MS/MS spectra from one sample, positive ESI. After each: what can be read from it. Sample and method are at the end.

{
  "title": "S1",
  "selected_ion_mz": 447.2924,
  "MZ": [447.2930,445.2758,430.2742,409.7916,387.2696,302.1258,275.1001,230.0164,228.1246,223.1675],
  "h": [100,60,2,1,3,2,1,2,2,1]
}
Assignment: Ion formula probably C21H44NaO8+. Another ion of the same compound would help confirm this. Retention time: 4.3 min.

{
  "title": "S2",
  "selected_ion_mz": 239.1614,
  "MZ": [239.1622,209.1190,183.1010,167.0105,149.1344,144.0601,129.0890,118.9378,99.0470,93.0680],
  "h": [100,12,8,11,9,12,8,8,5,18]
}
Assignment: Composition C12H24NaO3+; not identified further. Another ion of the same compound would help confirm this. Retention time: 4.3 min.

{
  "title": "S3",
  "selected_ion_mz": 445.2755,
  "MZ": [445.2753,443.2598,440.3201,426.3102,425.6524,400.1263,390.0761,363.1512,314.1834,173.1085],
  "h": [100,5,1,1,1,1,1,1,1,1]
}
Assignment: Ion formula probably C21H42NaO8+. Another ion of the same compound would help confirm this. Retention time: 4.4 min.

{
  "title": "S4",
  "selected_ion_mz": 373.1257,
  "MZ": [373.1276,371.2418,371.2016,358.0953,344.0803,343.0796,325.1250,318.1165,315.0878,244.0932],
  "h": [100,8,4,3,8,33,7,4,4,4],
  "ion": ["precursor","","","","","C18H15O7+ (loss of C2H6)","","","C17H15O6+ (loss of C3H6O)",""]
}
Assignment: Ion C20H21O7+, likely [M+H]+ of C20H20O7; structure open. This scan alone may not settle the call. (p = 0.91). Retention time: 4.4 min.
Chance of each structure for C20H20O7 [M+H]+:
0.09 Tangeritin, COc1ccc(-c2cc(=O)c3c(OC)c(OC)c(OC)c(OC)c3o2)cc1
0.05 Auranetin, COc1ccc(-c2oc3c(OC)c(OC)c(OC)cc3c(=O)c2OC)cc1
0.05 3,4',5,6,8-Pentamethoxyflavone, COc1ccc(-c2oc3c(OC)cc(OC)c(OC)c3c(=O)c2OC)cc1
0.81 not listed

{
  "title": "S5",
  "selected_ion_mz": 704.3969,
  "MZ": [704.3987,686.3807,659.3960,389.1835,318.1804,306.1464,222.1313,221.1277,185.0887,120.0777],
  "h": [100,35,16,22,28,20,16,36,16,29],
  "ion": ["precursor","C34H52N7O8+ (loss of H2O)","","C19H25N4O5+","C17H24N3O3+","","","C12H17N2O2+","",""]
}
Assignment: Ion C34H54N7O9+, likely [M+H]+ of C34H53N7O9; structure open. Class: Carboxylic acids and derivatives. This scan alone may not settle the call. (p = 0.83). Retention time: 4.4 min.

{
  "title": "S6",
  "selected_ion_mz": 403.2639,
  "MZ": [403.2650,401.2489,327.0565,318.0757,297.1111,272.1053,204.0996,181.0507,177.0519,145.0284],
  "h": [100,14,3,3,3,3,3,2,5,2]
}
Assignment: Ion formula probably C19H40NaO7+. Another ion of the same compound would help confirm this. Retention time: 4.5 min.

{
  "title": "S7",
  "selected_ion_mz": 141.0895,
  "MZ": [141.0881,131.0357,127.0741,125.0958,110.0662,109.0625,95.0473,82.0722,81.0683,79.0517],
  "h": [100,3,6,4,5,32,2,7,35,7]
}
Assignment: Precursor loses CH4O to 109.0625, C2H4O2 to 81.0683. Retention time: 4.6 min.

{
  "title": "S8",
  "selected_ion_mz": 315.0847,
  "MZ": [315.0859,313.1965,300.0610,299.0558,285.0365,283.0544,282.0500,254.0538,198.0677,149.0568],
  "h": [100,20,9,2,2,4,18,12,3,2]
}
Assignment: Ion C17H15O6+, likely [M+H]+ of C17H14O6; structure open. Retention time: 4.7 min.

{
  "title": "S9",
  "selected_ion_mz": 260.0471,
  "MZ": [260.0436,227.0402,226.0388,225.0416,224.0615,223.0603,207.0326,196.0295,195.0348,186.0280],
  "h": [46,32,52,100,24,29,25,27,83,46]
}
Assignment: Ion formula probably C12H10N3O2S+. This scan alone may not settle the call. Much of the strong signal is not assigned to this ion. Retention time: 4.8 min.

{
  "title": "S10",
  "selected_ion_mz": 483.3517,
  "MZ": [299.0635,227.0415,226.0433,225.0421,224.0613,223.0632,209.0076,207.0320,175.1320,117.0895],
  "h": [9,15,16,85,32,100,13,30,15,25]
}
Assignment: Likely siloxane background ion. (p = 0.95). Retention time: 4.8 min.

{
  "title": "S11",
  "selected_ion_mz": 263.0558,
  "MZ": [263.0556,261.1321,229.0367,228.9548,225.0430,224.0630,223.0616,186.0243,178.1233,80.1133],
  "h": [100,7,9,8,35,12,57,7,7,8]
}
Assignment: Likely siloxane background ion. This scan alone may not settle the call. (p = 0.93). Retention time: 4.8 min.

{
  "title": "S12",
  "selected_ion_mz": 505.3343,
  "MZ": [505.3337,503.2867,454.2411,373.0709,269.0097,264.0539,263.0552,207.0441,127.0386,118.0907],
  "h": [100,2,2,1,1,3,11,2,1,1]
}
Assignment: Ion formula probably C24H50NaO9+. Another ion of the same compound would help confirm this. Retention time: 4.8 min.

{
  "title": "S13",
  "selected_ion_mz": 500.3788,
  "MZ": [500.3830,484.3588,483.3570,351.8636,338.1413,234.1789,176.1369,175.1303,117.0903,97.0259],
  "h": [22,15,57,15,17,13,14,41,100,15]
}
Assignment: Composition C24H54NO9+; not identified further. This scan alone may not settle the call. Retention time: 4.8 min.

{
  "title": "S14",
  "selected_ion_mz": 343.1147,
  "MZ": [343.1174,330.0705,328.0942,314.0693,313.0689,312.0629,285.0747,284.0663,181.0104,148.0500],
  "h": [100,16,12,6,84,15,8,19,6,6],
  "ion": ["precursor","","","","C17H13O6+ (loss of C2H6)","","C16H13O5+ (loss of C3H6O)","","",""]
}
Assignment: Ion C19H19O6+, likely [M+H]+ of C19H18O6; structure open. This scan alone may not settle the call. (p = 0.85). Retention time: 4.9 min.
Chance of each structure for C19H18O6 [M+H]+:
0.13 6-Demethoxytangeretin, COc1ccc(-c2cc(=O)c3c(OC)cc(OC)c(OC)c3o2)cc1
0.87 not listed

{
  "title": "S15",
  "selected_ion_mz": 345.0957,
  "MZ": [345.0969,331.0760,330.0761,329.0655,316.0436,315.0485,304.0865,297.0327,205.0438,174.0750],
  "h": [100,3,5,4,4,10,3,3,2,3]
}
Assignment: Ion C18H17O7+, likely [M+H]+ of C18H16O7; structure open. Retention time: 5.1 min.

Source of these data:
Organism or sample type: Citrus sinensis
MS platform: maXis 4G
Material: leaf
Strain: Valencia orange
Extract: ethanol
Project: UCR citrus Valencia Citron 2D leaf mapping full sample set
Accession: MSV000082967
